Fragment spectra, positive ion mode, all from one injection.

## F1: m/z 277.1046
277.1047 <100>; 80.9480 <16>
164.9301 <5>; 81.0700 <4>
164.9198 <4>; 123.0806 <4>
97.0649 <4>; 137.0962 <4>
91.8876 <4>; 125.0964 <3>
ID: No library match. No confident formula. By mass alone: 137.0962 C9H13O+, 125.0964 C8H13O+, 123.0806 C8H11O+, 97.0649 C6H9O+, 81.0700 C6H9+. Elutes at 3.3 min.

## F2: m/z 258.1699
168.0889 <100>; 155.1067 <86> [C9H15O2+]
95.0855 <40> [C7H11+]; 86.0601 <39> [C4H8NO+]
104.0706 <34> [C4H10NO2+]; 167.0855 <33>
109.1012 <21> [C8H13+]; 137.0964 <20> [C9H13O+]
119.0857 <18> [C9H11+]; 169.0922 <17>
ID: Likely formula C13H23NO4 ([M+H]+, ion C13H24NO4+). Elutes at 3.4 min.

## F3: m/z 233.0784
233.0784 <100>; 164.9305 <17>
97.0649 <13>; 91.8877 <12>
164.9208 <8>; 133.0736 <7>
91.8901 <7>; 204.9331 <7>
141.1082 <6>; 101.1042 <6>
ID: Best ion formula, uncertain: C11H14NaO4+. A better scan would help confirm this. Elutes at 3.4 min.

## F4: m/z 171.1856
100.1121 <100> [C6H14N+]; 142.1467 <22>
150.0144 <13>; 148.9772 <13>
89.0709 <12>; 88.9526 <11>
130.9668 <11>; 128.1436 <10> [C8H18N+]
72.0447 <9>; 171.1856 <9> [precursor]
ID: Likely formula C10H22N2 ([M+H]+, ion C10H23N2+). Elutes at 3.4 min.
Chance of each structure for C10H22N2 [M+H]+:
- N,N,N',N'-tetraethylethene-1,2-diamine, CCN(C=CN(CC)CC)CC: 0.17
- not listed: 0.83

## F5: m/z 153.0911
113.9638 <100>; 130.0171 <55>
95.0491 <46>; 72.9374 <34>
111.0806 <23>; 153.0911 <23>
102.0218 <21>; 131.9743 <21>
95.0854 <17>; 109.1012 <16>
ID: Likely formula C9H12O2 ([M+H]+, ion C9H13O2+). Some main peaks are unassigned, so the spectrum may be mixed. Elutes at 3.4 min.

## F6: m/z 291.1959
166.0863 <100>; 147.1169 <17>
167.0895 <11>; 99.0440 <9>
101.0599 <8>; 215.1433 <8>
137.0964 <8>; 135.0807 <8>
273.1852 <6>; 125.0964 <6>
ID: Best ion formula, uncertain: C18H27O3+. Some main peaks are unassigned, so the spectrum may be mixed. Elutes at 3.4 min.

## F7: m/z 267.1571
149.0598 <100>; 101.0597 <67> [C5H9O2+]
267.1566 <58> [precursor]; 83.0492 <25> [C5H7O+]
105.0335 <18> [C7H5O+]; 109.0648 <12> [C7H9O+]
99.0440 <11> [C5H7O2+]; 123.0419 <11> [C5H8NaO2+]
191.1071 <10>; 183.1020 <10> [C10H15O3+]
ID: Best ion formula, uncertain: C13H24NaO4+. This ion alone may not settle the call. Elutes at 3.4 min.

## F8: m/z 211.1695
149.0598 <100>; 109.1012 <97> [C8H13+]
135.1170 <90> [C10H15+]; 105.0335 <56>
95.0855 <32> [C7H11+]; 175.1482 <32> [C13H19+]
107.0855 <26> [C8H11+]; 133.1013 <25> [C10H13+]
119.0856 <24>; 137.0963 <21> [C9H13O+]
ID: Likely formula C13H22O2 ([M+H]+, ion C13H23O2+). Elutes at 3.4 min.

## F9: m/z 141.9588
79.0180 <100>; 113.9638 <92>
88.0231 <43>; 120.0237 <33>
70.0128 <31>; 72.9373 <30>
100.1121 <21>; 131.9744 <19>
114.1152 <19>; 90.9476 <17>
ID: Reads as iron adduct ion (FeC3H4NO2+). Elutes at 3.5 min.

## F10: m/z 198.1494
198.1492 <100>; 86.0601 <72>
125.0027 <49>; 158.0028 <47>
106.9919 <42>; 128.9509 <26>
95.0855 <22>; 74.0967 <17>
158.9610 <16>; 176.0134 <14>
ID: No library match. No confident formula. By mass alone: 95.0855 C7H11+, 86.0601 C4H8NO+, 74.0967 C4H12N+. Elutes at 3.5 min.

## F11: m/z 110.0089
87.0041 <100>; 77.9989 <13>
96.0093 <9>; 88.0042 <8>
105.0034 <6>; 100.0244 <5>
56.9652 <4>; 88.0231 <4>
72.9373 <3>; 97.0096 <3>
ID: Reads as magnesium adduct ion (MgC3H4NO2+). Elutes at 3.5 min.

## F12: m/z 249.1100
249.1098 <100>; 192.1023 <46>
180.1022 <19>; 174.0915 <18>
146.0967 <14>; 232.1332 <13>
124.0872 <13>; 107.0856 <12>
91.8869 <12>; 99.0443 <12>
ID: Ion formula C12H18NaO4+; adduct and structure open. A better scan would help confirm this. Elutes at 3.6 min.

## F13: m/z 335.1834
335.1830 <100> [precursor]; 80.9481 <10>
125.0964 <9> [C8H13O+]; 90.9767 <9>
95.0856 <8> [C7H11+]; 85.0284 <8> [C4H5O2+]
176.0706 <8>; 85.0648 <7> [C5H9O+]
97.0647 <6> [C6H9O+]; 133.1015 <5> [C10H13+]
ID: Likely formula C17H28O5 ([M+Na]+, ion C17H28NaO5+). This ion alone may not settle the call. Elutes at 3.6 min.

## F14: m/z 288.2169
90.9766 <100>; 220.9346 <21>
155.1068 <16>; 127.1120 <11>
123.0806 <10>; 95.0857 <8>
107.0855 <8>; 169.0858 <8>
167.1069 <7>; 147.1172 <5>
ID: Likely formula C15H26O4 ([M+NH4]+, ion C15H30NO4+). Some main peaks are unassigned, so the spectrum may be mixed. Elutes at 3.6 min.

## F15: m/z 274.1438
274.1438 <100> [precursor]; 189.0549 <70> [C11H9O3+]
86.0965 <12> [C5H12N+]; 190.0583 <11>
123.0442 <9> [C7H7O2+]; 217.0813 <8>
152.1070 <7> [C9H14NO+]; 161.0599 <6> [C10H9O2+]
147.0443 <6> [C9H7O2+]; 112.0759 <6> [C6H10NO+]
ID: [M+H]+ of C16H19NO3; best candidate, uncertain: O=C(C=CC=Cc1ccc(O)c(O)c1)N1CCCCC1. Elutes at 3.6 min.
Chance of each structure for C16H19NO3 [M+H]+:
- O=C(C=CC=Cc1ccc(O)c(O)c1)N1CCCCC1: 0.63
- not listed: 0.37

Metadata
Sample origin: Homo sapiens
Mass spectrometer: Q Exactive
Study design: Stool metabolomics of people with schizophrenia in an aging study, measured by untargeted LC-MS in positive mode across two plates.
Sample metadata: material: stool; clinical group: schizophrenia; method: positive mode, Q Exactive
Data set: Schizophrenia and aging study
Repository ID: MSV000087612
